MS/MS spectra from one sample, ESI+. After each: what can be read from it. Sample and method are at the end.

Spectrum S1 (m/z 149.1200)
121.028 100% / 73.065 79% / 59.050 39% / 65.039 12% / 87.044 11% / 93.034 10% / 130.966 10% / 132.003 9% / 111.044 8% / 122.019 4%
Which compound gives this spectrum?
Unknown. RT 7.1 min.

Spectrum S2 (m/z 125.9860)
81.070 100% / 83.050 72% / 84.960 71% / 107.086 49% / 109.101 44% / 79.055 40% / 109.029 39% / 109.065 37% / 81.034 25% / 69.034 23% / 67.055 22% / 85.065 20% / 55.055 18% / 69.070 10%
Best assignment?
No confident match or formula. RT 7.3 min.

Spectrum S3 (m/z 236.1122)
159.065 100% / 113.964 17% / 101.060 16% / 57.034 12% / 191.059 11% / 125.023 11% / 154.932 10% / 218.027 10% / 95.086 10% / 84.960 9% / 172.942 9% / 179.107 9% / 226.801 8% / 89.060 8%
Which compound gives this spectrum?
Tentatively triacetin, CC(=O)OCC(COC(C)=O)OC(C)=O (C9H14O6, [M+NH4]+). RT 7.2 min.
Chance of each structure for C9H14O6 [M+NH4]+: triacetin, CC(=O)OCC(COC(C)=O)OC(C)=O (56%); 1,1-diacetyloxypropan-2-yl acetate, CC(=O)OC(C)C(OC(C)=O)OC(C)=O (7%); none of these (37%)
Peaks: 57.034 C3H5O+ (C6H13NO5 lost); 89.060 C4H9O2+ (C5H9NO4 lost); 95.086 C7H11+ (C2H7NO6 lost); 101.060 C5H9O2+ (C4H9NO4 lost); 125.023 C6H5O3+ (C3H13NO3 lost); 159.065 C7H11O4+ (C2H7NO2 lost)

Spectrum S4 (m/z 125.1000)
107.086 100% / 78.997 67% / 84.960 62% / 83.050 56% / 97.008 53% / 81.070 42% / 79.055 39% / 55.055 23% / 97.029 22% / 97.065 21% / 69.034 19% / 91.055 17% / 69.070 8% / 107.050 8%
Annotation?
Unknown. RT 7.2 min.

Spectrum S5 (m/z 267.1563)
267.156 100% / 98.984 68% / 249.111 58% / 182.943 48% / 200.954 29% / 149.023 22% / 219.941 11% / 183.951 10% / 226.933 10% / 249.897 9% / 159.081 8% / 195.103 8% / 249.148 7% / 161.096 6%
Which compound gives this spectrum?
The ion is C13H24NaO4+. Another ion of the same compound would help confirm this. Much of the strong signal is not assigned to this ion. RT 7.2 min.

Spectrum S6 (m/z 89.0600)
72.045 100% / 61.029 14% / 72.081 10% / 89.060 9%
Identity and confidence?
Tentative composition C4H9O2+. This scan alone may not settle the call. Much of the strong signal is not assigned to this ion. RT 7.2 min.

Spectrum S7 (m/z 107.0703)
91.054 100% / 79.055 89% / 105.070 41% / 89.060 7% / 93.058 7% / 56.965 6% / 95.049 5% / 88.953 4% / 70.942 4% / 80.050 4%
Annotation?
The ion is C4H11O3+. This scan alone may not settle the call. Much of the strong signal is not assigned to this ion. RT 7.2 min.

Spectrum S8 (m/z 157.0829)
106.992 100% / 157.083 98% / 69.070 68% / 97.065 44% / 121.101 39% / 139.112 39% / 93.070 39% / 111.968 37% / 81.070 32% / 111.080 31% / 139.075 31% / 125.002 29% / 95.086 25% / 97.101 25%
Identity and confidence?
Tentative composition C6H14NaO3+. This scan alone may not settle the call. Much of the strong signal is not assigned to this ion. RT 7.3 min.

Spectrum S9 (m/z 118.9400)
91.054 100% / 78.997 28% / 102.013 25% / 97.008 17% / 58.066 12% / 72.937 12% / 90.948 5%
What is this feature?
No annotation. RT 7.1 min.

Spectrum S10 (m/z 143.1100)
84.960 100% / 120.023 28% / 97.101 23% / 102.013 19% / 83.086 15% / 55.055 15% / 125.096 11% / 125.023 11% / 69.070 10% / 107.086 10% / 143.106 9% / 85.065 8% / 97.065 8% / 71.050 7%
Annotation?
No confident match or formula. RT 7.1 min.

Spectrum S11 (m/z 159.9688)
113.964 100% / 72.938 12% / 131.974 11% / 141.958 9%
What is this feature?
Likely inorganic or metal-containing ion. RT 7.2 min.

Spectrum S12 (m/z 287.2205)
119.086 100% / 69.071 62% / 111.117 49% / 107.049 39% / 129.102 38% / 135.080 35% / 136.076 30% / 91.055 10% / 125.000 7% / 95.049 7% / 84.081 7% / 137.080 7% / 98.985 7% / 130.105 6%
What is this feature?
Formula candidates: C16H31O4+ (56% of fragment height). If right, neutral C16H30O4, [M+H]+. Assuming C16H31O4+: peaks explained: 135.080 C9H11O+, 119.086 C9H11+, 111.117 C8H15+, 107.049 C7H7O+, 95.049 C6H7O+, 91.055 C7H7+, 69.071 C5H9+. RT 7.3 min.

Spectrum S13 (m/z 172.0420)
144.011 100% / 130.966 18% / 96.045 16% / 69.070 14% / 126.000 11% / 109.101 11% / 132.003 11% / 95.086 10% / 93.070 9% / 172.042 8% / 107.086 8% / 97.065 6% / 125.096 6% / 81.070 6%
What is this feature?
Likely formula C7H9NO2S ([M+H]+, ion C7H10NO2S+). RT 7.3 min.
Peaks: 69.070 C5H9+ (C2HNO2S lost); 81.070 C6H9+ (CHNO2S lost); 93.070 C7H9+ (HNO2S lost); 96.045 C5H6NO+ (C2H4OS lost); 97.065 C6H9O+ (CHNOS lost); 126.000 C5H4NOS+ (C2H6O lost); 144.011 C5H6NO2S+ (C2H4 lost); 172.042 C7H10NO2S+ (precursor)

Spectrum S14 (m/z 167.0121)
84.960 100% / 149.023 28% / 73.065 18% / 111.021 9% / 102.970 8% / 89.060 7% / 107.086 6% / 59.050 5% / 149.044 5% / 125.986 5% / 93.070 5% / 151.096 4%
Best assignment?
Fragments with one fitting formula: 59.050 C3H7O+. RT 7.1 min.

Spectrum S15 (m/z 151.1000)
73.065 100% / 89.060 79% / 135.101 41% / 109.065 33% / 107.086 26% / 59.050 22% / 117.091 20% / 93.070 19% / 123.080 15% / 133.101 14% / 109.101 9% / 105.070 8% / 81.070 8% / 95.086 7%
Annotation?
Fragments with one fitting formula: 109.101 C8H13+, 107.086 C8H11+, 105.070 C8H9+, 95.086 C7H11+, 93.070 C7H9+, 81.070 C6H9+. RT 7.1 min.

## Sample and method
The study covers: Bacteria, Fungi
MS platform: Q Exactive Plus
Setting: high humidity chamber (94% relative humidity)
Material: building material coupon swab
Study: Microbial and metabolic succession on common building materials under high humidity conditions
